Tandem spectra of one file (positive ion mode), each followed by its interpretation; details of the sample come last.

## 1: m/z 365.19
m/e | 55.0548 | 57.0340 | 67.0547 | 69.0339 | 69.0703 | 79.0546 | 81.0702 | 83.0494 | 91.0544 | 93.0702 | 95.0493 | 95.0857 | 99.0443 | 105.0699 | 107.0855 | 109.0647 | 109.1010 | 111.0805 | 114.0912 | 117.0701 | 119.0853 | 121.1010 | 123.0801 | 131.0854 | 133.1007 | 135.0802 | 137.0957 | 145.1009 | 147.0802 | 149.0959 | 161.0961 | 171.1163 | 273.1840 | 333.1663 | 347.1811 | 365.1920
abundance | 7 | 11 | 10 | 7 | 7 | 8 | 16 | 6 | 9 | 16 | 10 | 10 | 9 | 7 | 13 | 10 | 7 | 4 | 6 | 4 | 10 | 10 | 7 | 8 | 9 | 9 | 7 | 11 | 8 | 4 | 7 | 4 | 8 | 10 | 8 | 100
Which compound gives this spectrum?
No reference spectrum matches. Formula: undetermined. Small ions: 149.0959 C10H13O+, 147.0802 C10H11O+, 135.0802 C9H11O+, 131.0854 C10H11+, 123.0801 C8H11O+, 119.0853 C9H11+, 117.0701 C9H9+, 114.0912 C6H12NO+, 111.0805 C7H11O+, 109.1010 C8H13+, 109.0647 C7H9O+, 107.0855 C8H11+, 105.0699 C8H9+, 99.0443 C5H7O2+, 95.0857 C7H11+, 95.0493 C6H7O+, 93.0702 C7H9+, 91.0544 C7H7+, 83.0494 C5H7O+, 81.0702 C6H9+, 79.0546 C6H7+, 69.0703 C5H9+, 69.0339 C4H5O+, 67.0547 C5H7+, 57.0340 C3H5O+. Commonly read as 91.0544 (benzyl or tropylium), though other structures fit. RT = 3.1 min

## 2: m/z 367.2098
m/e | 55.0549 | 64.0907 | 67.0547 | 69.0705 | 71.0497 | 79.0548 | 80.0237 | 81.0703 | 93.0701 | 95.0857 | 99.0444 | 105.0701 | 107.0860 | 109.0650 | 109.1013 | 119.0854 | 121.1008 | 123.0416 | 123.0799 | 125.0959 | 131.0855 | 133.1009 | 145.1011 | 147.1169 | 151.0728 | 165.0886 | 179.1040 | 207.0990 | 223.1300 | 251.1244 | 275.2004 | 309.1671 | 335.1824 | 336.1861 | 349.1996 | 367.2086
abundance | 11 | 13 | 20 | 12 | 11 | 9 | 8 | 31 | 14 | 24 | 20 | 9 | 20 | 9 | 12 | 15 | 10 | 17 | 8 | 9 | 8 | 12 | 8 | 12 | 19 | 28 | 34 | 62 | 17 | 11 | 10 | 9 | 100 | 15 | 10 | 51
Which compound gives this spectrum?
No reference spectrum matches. Formula: undetermined. Small ions: 131.0855 C10H11+, 125.0959 C8H13O+, 119.0854 C9H11+, 109.1013 C8H13+, 109.0650 C7H9O+, 107.0860 C8H11+, 105.0701 C8H9+, 99.0444 C5H7O2+, 95.0857 C7H11+, 93.0701 C7H9+, 81.0703 C6H9+, 79.0548 C6H7+, 71.0497 C4H7O+, 69.0705 C5H9+, 67.0547 C5H7+. RT = 3.1 min

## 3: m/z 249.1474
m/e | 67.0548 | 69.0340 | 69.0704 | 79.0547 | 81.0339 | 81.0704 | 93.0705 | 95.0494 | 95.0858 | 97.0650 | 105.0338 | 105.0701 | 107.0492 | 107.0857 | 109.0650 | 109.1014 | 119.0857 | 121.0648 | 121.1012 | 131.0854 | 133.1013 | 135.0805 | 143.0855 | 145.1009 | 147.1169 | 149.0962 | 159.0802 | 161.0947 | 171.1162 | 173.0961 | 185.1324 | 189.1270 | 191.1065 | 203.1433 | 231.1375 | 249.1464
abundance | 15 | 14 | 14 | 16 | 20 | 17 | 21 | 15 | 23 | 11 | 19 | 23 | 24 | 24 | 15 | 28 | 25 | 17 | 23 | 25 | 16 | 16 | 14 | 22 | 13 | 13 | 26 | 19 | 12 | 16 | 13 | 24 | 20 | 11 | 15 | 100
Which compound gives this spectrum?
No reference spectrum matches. Formula: undetermined. Small ions: 159.0802 C11H11O+, 149.0962 C10H13O+, 143.0855 C11H11+, 135.0805 C9H11O+, 131.0854 C10H11+, 121.0648 C8H9O+, 119.0857 C9H11+, 109.1014 C8H13+, 109.0650 C7H9O+, 107.0857 C8H11+, 107.0492 C7H7O+, 105.0701 C8H9+, 97.0650 C6H9O+, 95.0858 C7H11+, 95.0494 C6H7O+, 93.0705 C7H9+, 81.0704 C6H9+, 81.0339 C5H5O+, 79.0547 C6H7+, 69.0704 C5H9+, 69.0340 C4H5O+, 67.0548 C5H7+. RT = 3.1 min

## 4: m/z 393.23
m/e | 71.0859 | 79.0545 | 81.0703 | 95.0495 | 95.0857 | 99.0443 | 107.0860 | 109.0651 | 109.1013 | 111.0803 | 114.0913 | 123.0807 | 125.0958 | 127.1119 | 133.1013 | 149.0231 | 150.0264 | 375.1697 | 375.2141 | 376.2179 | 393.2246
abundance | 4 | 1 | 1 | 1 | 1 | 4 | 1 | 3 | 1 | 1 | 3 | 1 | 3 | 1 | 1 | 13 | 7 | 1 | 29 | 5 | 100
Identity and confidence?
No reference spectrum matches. Formula: undetermined. Small ions: 149.0231 C8H5O3+, 125.0958 C8H13O+, 114.0913 C6H12NO+, 109.0651 C7H9O+, 99.0443 C5H7O2+, 95.0857 C7H11+, 71.0859 C5H11+. Commonly read as 149.0231 (phthalate), though other structures fit. RT = 3.1 min

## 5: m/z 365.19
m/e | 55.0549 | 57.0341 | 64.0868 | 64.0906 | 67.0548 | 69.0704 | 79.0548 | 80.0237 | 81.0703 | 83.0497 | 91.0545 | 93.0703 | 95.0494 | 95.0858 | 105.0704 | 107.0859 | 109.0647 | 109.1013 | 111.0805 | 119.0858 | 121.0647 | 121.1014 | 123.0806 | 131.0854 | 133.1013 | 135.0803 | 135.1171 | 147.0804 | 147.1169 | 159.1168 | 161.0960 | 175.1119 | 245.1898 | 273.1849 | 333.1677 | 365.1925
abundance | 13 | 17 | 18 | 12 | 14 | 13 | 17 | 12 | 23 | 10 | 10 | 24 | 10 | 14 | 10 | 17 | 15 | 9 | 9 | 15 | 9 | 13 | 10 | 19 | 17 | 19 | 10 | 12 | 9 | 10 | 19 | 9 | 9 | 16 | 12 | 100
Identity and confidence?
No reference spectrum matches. Formula: undetermined. Small ions: 161.0960 C11H13O+, 147.0804 C10H11O+, 135.0803 C9H11O+, 131.0854 C10H11+, 123.0806 C8H11O+, 121.0647 C8H9O+, 119.0858 C9H11+, 111.0805 C7H11O+, 109.1013 C8H13+, 109.0647 C7H9O+, 107.0859 C8H11+, 105.0704 C8H9+, 95.0858 C7H11+, 95.0494 C6H7O+, 93.0703 C7H9+, 91.0545 C7H7+, 83.0497 C5H7O+, 81.0703 C6H9+, 79.0548 C6H7+, 69.0704 C5H9+, 67.0548 C5H7+, 57.0341 C3H5O+. Commonly read as 91.0545 (benzyl or tropylium), though other structures fit. RT = 3.2 min

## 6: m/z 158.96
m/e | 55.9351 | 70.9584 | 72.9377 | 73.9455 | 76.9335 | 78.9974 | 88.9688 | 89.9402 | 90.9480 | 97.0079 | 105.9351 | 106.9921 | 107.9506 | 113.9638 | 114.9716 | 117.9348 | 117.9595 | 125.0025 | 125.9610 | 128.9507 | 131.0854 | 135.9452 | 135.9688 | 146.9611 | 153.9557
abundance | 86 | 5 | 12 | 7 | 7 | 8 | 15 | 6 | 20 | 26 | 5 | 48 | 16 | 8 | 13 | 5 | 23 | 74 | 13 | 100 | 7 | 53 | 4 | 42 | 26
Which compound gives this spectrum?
Reads as inorganic or metal-containing ion. RT = 3.2 min

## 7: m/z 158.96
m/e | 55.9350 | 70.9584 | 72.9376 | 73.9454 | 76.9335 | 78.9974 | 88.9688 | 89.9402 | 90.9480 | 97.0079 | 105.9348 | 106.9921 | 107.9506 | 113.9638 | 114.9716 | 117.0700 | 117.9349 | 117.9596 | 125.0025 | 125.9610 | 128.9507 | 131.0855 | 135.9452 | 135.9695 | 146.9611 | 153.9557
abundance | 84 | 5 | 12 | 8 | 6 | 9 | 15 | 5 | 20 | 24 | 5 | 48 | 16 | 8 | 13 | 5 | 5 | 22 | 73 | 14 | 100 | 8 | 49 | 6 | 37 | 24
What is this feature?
Reads as inorganic or metal-containing ion. RT = 3.1 min

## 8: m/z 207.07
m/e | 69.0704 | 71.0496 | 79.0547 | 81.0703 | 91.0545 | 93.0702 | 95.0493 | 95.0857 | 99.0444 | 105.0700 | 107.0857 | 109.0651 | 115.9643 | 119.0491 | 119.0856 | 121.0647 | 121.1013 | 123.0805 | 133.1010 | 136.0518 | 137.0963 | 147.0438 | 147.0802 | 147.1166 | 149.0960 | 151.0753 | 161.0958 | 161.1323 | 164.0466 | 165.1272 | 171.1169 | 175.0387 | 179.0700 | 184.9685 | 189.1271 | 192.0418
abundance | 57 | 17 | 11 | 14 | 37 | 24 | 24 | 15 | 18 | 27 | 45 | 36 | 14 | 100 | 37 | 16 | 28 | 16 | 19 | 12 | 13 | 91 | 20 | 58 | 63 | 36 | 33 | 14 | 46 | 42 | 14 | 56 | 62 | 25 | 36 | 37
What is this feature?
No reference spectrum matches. Formula: undetermined. Small ions: 119.0856 C9H11+, 105.0700 C8H9+, 99.0444 C5H7O2+, 95.0857 C7H11+, 93.0702 C7H9+, 91.0545 C7H7+, 81.0703 C6H9+, 79.0547 C6H7+, 71.0496 C4H7O+, 69.0704 C5H9+. Commonly read as 91.0545 (benzyl or tropylium), though other structures fit. RT = 3.1 min

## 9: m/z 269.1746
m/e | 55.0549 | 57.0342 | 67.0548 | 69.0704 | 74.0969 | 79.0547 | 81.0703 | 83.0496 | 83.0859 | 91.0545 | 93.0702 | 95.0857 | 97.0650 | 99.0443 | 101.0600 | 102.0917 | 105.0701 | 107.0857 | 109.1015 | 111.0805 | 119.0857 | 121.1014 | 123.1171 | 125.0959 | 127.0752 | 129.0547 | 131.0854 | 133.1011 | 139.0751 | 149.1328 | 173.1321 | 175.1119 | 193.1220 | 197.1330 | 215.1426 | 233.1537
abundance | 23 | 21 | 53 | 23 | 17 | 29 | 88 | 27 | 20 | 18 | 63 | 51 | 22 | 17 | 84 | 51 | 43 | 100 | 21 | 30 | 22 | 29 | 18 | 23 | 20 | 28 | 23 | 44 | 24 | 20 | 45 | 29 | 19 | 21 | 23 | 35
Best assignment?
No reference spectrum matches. Formula: undetermined. Small ions: 149.1328 C11H17+, 129.0547 C6H9O3+, 127.0752 C7H11O2+, 125.0959 C8H13O+, 123.1171 C9H15+, 119.0857 C9H11+, 111.0805 C7H11O+, 109.1015 C8H13+, 107.0857 C8H11+, 105.0701 C8H9+, 102.0917 C5H12NO+, 101.0600 C5H9O2+, 99.0443 C5H7O2+, 97.0650 C6H9O+, 95.0857 C7H11+, 93.0702 C7H9+, 91.0545 C7H7+, 83.0859 C6H11+, 83.0496 C5H7O+, 81.0703 C6H9+, 79.0547 C6H7+, 74.0969 C4H12N+, 69.0704 C5H9+, 67.0548 C5H7+. Commonly read as 91.0545 (benzyl or tropylium), though other structures fit. RT = 3.2 min

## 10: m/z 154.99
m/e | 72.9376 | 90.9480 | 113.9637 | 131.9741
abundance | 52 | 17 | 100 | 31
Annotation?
Reads as inorganic or metal-containing ion. RT = 3.1 min

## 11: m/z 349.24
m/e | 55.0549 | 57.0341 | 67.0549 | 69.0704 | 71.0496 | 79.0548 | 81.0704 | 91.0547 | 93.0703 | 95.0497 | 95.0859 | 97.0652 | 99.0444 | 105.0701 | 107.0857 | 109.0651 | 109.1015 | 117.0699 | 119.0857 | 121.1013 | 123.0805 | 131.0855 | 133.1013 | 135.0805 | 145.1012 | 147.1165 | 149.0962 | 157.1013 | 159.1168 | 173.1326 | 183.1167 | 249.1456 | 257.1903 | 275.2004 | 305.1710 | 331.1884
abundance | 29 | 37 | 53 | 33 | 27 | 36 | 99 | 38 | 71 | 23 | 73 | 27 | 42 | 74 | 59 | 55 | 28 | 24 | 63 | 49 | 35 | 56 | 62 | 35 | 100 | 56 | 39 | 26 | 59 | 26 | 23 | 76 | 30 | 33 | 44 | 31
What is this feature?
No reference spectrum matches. Formula: undetermined. Small ions: 173.1326 C13H17+, 157.1013 C12H13+, 149.0962 C10H13O+, 135.0805 C9H11O+, 131.0855 C10H11+, 123.0805 C8H11O+, 119.0857 C9H11+, 117.0699 C9H9+, 109.1015 C8H13+, 109.0651 C7H9O+, 107.0857 C8H11+, 105.0701 C8H9+, 99.0444 C5H7O2+, 97.0652 C6H9O+, 95.0859 C7H11+, 95.0497 C6H7O+, 93.0703 C7H9+, 91.0547 C7H7+, 81.0704 C6H9+, 79.0548 C6H7+, 71.0496 C4H7O+, 69.0704 C5H9+. Commonly read as 91.0547 (benzyl or tropylium), though other structures fit. RT = 3.1 min

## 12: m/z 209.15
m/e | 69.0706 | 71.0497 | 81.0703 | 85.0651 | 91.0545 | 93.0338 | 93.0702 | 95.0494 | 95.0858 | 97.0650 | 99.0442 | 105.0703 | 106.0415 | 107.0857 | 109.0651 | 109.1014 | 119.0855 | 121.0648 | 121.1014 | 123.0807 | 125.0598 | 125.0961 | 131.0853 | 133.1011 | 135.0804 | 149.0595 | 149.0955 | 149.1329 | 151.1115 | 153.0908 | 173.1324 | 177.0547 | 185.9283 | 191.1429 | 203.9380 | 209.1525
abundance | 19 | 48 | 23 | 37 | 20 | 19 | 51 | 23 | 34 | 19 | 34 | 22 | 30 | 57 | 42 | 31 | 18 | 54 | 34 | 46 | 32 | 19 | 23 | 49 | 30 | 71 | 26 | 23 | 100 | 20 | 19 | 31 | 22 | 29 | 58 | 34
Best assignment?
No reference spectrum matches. Formula: undetermined. Small ions: 85.0651 C5H9O+, 71.0497 C4H7O+. RT = 3.1 min

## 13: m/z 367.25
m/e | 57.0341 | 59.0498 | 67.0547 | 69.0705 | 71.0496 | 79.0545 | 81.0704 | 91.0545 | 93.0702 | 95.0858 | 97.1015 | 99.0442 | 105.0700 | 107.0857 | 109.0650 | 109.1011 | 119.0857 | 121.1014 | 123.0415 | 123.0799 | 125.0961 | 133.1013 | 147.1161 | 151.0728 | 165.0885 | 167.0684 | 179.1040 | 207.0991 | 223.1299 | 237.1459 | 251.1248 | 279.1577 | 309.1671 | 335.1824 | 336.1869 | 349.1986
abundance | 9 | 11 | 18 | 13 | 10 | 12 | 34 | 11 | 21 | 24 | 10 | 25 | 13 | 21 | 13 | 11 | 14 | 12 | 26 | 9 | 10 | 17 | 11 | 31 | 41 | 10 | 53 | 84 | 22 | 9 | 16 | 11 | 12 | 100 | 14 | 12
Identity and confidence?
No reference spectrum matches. Formula: undetermined. Small ions: 125.0961 C8H13O+, 119.0857 C9H11+, 109.1011 C8H13+, 109.0650 C7H9O+, 107.0857 C8H11+, 105.0700 C8H9+, 99.0442 C5H7O2+, 97.1015 C7H13+, 95.0858 C7H11+, 93.0702 C7H9+, 91.0545 C7H7+, 81.0704 C6H9+, 79.0545 C6H7+, 71.0496 C4H7O+, 69.0705 C5H9+, 67.0547 C5H7+, 57.0341 C3H5O+. RT = 3.1 min

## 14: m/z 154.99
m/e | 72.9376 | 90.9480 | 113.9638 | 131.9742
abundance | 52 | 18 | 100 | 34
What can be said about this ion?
Reads as inorganic or metal-containing ion. RT = 3.2 min

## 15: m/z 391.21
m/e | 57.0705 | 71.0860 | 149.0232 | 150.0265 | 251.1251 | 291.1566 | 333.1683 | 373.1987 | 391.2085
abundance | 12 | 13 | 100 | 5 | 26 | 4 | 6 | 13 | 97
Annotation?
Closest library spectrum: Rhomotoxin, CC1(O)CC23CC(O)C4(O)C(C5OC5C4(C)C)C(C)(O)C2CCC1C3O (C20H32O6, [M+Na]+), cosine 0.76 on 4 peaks; too weak to name it. Formula: undetermined. Small ions: 149.0232 C8H5O3+, 71.0860 C5H11+. Commonly read as 149.0232 (phthalate), though other structures fit. RT = 3.1 min

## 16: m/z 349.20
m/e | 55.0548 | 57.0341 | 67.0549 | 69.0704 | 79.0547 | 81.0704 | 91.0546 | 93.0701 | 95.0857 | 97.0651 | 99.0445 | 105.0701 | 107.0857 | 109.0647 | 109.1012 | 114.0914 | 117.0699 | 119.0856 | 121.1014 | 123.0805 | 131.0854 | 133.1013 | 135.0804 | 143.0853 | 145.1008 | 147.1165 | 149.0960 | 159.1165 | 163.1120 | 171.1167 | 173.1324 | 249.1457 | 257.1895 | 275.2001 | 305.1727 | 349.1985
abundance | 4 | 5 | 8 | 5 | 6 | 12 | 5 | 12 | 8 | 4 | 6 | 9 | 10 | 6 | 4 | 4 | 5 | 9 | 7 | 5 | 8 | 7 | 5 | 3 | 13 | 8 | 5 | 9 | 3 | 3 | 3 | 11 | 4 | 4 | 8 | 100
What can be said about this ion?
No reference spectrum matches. Formula: undetermined. Small ions: 173.1324 C13H17+, 171.1167 C13H15+, 163.1120 C11H15O+, 149.0960 C10H13O+, 143.0853 C11H11+, 135.0804 C9H11O+, 131.0854 C10H11+, 123.0805 C8H11O+, 119.0856 C9H11+, 117.0699 C9H9+, 114.0914 C6H12NO+, 109.1012 C8H13+, 109.0647 C7H9O+, 107.0857 C8H11+, 105.0701 C8H9+, 99.0445 C5H7O2+, 97.0651 C6H9O+, 95.0857 C7H11+, 93.0701 C7H9+, 91.0546 C7H7+, 81.0704 C6H9+, 79.0547 C6H7+, 69.0704 C5H9+, 57.0341 C3H5O+, 55.0548 C4H7+. Commonly read as 91.0546 (benzyl or tropylium), though other structures fit. RT = 3.2 min

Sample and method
Source: Euphorbiaceae
Instrument: Q-Exactive Plus
Preparation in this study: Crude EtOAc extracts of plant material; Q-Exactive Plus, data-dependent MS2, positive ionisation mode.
Method: Q-Exactive Plus, ddMS2, positive mode
Setting: New Caledonia
Material: plant crude extract
Extract: ethyl acetate
Title: New Caledonian Euphorbiaceae part1
